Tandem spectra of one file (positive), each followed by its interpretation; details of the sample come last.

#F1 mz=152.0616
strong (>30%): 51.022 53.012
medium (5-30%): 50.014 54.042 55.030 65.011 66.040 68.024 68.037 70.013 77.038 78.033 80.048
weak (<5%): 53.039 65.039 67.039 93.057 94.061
Ranked ion formulas (unconfirmed): C7H7FN3+, score 0.23. It comes off at 0.3 min.

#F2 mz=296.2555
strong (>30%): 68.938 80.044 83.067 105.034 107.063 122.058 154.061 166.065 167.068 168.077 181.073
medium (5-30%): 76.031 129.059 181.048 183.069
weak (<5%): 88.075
Tentative composition C16H35NNaO2+. Another ion of the same compound would help confirm this. Much of the strong signal is not assigned to this ion. It comes off at 1.9 min.

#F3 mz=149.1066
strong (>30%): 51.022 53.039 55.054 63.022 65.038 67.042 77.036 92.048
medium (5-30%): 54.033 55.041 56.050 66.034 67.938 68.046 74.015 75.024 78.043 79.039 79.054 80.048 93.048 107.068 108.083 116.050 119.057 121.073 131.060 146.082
C9H13N2+; most likely C9H12N2 as [M+H]+. No structure assigned. Confidence 0.87. It comes off at 0.7 min.
Assigned peaks: 92.048: C6H6N+ | 80.048: C5H6N+ | 79.054: C6H7+ | 66.034: C4H4N+ | 65.038: C5H5+ | 63.022: C5H3+ | 56.050: C3H6N+ | 55.054: C4H7+ | 54.033: C3H4N+ | 53.039: C4H5+ | 51.022: C4H3+

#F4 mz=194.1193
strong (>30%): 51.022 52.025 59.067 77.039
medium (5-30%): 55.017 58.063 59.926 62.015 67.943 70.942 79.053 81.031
Small ions: 77.039 C6H5+. It comes off at 0.1 min.

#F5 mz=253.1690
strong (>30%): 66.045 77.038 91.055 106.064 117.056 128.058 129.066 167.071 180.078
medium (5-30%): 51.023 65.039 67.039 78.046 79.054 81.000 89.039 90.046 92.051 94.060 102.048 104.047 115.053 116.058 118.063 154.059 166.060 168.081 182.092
C17H21N2+; most likely C17H20N2 as [M+H]+. No structure assigned. Confidence 0.79. It comes off at 1.9 min.
Assigned peaks: 168.081: C12H10N+ | 118.063: C8H8N+ | 115.053: C9H7+ | 106.064: C7H8N+ | 91.055: C7H7+ | 89.039: C7H5+ | 79.054: C6H7+ | 77.038: C6H5+ | 65.039: C5H5+ | 51.023: C4H3+

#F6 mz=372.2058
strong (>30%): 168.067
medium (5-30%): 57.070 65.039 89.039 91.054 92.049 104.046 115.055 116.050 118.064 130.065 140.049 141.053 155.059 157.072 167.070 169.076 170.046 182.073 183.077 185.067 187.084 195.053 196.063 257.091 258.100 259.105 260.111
Small ions: 130.065 C9H8N+, 116.050 C8H6N+, 115.055 C9H7+, 91.054 C7H7+, 89.039 C7H5+, 65.039 C5H5+, 57.070 C4H9+. It comes off at 1.6 min.

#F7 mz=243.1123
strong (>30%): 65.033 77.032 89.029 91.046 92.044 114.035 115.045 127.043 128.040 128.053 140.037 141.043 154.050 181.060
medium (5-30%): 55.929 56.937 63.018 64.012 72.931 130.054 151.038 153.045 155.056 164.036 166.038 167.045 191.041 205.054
Tentative composition C14H15N2O2+. Another ion of the same compound would help confirm this. Much of the strong signal is not assigned to this ion. It comes off at 1.0 min.

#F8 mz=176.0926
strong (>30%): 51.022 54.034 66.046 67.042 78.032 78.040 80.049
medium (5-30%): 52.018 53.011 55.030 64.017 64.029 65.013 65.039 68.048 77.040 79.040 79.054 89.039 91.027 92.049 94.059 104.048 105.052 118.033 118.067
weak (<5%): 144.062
C8H10N5+; most likely C8H9N5 as [M+H]+. No structure assigned. This scan alone may not settle the call. Confidence 0.77. It comes off at 0.6 min.
Assigned peaks: 92.049: C6H6N+ | 80.049: C5H6N+ | 65.039: C5H5+ | 65.013: C3HN2+ | 64.017: C4H2N+ | 55.030: C2H3N2+ | 54.034: C3H4N+ | 52.018: C3H2N+ | 51.022: C4H3+

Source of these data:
Organism or sample type: Antarctic bacteria
Mass spectrometer: Agilent QTOF
Study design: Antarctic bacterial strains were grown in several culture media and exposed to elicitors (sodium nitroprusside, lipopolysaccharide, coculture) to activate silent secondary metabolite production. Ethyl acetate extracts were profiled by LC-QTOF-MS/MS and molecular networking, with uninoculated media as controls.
Medium: M2
Data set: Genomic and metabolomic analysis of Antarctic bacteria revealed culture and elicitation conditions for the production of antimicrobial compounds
